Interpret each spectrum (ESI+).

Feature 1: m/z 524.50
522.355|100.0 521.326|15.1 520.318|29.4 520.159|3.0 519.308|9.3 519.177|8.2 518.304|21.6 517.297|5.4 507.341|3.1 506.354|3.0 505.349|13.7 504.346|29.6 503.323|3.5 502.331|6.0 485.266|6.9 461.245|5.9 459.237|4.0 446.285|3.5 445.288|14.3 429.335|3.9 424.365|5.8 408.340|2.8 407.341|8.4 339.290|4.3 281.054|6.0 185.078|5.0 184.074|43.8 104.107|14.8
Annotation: Likely siloxane background ion. A better scan would help confirm this. RT = 18.0 min

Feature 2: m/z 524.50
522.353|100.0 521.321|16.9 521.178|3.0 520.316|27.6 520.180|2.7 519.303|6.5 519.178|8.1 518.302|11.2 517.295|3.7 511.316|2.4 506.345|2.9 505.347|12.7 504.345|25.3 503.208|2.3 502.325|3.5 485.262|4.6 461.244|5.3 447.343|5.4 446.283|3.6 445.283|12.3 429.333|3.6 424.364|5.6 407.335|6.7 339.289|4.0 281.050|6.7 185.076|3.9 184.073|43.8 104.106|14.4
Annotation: Likely siloxane background ion. A better scan would help confirm this. RT = 18.0 min

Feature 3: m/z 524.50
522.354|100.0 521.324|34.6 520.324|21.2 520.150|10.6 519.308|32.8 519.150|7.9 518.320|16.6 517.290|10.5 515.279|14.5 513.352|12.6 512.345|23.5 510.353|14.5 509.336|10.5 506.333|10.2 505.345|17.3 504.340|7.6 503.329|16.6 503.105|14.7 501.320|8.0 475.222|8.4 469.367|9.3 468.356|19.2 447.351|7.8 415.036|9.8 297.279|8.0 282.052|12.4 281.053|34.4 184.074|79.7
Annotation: Likely siloxane background ion. A better scan would help confirm this. RT = 17.8 min

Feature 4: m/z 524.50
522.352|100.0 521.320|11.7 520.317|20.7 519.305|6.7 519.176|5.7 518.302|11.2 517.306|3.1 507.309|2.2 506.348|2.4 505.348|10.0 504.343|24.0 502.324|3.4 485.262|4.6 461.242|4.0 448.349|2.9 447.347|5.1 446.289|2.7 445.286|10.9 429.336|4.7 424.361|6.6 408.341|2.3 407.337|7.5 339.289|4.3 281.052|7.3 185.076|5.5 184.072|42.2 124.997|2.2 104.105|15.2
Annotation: Likely siloxane background ion. A better scan would help confirm this. RT = 18.0 min

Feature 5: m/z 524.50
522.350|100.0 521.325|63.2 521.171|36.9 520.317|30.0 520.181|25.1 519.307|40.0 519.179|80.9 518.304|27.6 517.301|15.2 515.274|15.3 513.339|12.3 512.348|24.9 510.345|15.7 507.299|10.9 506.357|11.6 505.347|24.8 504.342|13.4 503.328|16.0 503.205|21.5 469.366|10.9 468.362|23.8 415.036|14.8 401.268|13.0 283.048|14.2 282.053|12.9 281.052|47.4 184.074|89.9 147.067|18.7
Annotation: Likely siloxane background ion. A better scan would help confirm this. RT = 17.9 min

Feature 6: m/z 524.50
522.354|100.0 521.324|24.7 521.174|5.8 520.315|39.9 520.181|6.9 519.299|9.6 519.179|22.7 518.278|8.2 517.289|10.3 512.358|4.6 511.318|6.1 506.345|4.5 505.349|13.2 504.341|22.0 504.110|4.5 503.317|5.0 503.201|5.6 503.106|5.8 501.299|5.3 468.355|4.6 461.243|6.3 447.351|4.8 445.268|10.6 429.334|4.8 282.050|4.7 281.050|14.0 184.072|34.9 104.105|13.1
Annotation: Likely siloxane background ion. A better scan would help confirm this. RT = 18.0 min

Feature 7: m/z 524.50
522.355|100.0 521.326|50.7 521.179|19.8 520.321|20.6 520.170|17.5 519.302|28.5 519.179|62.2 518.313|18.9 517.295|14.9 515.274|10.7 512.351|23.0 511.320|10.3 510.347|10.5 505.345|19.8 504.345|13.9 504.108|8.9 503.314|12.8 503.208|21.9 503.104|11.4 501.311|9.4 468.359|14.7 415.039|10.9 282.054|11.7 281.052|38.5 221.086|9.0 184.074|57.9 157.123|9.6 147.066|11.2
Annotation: Likely siloxane background ion. A better scan would help confirm this. RT = 17.9 min

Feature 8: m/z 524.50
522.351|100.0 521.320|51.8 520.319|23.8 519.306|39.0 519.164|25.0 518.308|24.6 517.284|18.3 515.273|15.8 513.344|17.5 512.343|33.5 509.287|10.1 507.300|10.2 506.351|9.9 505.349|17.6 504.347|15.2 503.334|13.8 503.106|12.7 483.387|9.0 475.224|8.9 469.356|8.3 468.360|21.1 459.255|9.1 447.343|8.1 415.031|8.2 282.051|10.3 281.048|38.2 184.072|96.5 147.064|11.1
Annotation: Likely siloxane background ion. A better scan would help confirm this. RT = 17.8 min

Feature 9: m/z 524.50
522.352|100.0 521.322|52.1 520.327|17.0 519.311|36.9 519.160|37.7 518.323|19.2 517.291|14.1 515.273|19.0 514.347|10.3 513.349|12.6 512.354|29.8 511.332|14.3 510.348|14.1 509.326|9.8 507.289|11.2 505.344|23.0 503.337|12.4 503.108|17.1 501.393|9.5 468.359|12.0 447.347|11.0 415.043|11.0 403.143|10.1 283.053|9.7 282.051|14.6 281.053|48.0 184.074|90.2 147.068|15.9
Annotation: Likely siloxane background ion. A better scan would help confirm this. RT = 17.8 min

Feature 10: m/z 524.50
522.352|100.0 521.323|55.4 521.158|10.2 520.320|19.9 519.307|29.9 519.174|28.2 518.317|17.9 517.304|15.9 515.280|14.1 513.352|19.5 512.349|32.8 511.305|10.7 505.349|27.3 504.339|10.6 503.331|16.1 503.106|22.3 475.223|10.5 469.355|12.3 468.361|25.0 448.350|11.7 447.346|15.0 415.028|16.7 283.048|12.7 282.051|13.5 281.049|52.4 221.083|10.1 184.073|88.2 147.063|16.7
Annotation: Likely siloxane background ion. A better scan would help confirm this. RT = 17.9 min

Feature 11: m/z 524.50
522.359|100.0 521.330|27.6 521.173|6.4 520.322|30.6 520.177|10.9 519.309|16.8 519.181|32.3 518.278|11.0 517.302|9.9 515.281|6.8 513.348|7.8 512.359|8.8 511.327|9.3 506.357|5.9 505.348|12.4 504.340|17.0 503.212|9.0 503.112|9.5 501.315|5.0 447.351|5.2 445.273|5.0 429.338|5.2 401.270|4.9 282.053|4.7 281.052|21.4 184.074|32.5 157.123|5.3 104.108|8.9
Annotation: Likely siloxane background ion. A better scan would help confirm this. RT = 17.9 min

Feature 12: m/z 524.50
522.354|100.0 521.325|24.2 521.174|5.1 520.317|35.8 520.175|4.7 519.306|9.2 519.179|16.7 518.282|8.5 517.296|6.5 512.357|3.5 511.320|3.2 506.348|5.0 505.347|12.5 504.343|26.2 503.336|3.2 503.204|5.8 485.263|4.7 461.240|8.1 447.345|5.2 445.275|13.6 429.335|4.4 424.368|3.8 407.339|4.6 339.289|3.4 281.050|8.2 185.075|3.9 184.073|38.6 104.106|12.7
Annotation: Likely siloxane background ion. A better scan would help confirm this. RT = 18.0 min

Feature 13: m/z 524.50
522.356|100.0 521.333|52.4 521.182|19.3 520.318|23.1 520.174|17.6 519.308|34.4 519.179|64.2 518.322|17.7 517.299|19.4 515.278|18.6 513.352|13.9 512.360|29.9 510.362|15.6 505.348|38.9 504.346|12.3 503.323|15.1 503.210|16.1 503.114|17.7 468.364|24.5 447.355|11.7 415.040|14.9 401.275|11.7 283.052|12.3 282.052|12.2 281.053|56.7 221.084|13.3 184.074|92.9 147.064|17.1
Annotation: Likely siloxane background ion. A better scan would help confirm this. RT = 17.9 min

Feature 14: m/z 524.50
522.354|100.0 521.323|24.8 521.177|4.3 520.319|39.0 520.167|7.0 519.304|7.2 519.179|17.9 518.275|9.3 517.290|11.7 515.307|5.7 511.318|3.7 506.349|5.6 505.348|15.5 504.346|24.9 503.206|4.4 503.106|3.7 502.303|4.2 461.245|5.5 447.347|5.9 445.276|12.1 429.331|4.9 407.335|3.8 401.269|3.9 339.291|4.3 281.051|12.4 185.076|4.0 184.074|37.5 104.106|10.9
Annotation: Likely siloxane background ion. A better scan would help confirm this. RT = 18.0 min

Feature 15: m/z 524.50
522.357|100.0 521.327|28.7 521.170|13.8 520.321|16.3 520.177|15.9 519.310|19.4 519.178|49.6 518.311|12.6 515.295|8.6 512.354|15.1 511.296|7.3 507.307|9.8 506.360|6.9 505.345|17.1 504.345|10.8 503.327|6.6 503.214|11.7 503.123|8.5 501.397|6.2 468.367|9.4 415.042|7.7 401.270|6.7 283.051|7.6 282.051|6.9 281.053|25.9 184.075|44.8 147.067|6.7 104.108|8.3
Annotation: Likely siloxane background ion. A better scan would help confirm this. RT = 17.9 min

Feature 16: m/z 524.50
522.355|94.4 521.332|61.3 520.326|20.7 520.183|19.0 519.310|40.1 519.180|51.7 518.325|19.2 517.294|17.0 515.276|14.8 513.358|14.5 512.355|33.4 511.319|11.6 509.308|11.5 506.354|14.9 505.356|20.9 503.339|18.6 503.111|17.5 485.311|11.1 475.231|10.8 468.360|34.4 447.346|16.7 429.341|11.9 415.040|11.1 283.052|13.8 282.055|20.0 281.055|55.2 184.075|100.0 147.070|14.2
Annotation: Likely siloxane background ion. A better scan would help confirm this. RT = 17.9 min

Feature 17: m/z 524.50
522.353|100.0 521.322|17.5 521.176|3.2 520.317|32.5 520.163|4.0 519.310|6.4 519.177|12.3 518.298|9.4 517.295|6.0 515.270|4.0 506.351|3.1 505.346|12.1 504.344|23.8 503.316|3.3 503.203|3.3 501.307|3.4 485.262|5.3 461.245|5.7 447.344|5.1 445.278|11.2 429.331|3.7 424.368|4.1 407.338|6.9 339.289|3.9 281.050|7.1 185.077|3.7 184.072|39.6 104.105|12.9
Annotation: Likely siloxane background ion. A better scan would help confirm this. RT = 18.0 min

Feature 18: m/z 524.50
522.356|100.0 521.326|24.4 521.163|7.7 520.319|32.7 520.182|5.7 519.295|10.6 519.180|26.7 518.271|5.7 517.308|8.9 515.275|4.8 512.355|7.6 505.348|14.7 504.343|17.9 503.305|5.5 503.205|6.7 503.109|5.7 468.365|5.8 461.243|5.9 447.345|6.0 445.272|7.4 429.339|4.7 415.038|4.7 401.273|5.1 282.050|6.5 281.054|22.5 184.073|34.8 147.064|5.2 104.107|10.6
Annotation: Likely siloxane background ion. A better scan would help confirm this. RT = 17.9 min

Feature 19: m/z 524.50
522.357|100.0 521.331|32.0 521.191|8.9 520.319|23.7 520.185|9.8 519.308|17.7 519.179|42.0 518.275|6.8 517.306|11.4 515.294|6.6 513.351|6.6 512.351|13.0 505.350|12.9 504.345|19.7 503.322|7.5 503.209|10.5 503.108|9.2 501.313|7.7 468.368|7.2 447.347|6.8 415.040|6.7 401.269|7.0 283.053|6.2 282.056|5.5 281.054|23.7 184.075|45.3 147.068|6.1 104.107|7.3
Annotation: Likely siloxane background ion. A better scan would help confirm this. RT = 17.9 min

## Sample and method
Sample origin: Homo sapiens
MS platform: TripleTOF 5600+
Sample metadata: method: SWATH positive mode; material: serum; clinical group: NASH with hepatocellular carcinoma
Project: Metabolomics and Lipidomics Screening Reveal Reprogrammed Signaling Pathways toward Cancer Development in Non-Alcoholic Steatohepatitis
